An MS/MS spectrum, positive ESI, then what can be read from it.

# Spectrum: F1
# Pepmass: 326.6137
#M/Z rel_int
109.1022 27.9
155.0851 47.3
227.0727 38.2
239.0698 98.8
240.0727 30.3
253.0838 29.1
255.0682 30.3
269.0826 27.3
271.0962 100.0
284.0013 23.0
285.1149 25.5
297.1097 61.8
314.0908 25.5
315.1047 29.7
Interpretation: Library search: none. Formula: undetermined. Fragments with one fitting formula: 109.1022 C8H13+. Observed at 9.6 min.

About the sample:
Organism: Citrus sinensis
MS platform: maXis 4G
Preparation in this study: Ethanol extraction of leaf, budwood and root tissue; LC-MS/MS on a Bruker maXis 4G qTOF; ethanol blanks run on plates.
Extract: ethanol
Strain: Hamlin scion
Setting: orchard grove
Genotype: rootstock Swingle
Disease rating: 2
Health: Survivor
Material: Roots
Project: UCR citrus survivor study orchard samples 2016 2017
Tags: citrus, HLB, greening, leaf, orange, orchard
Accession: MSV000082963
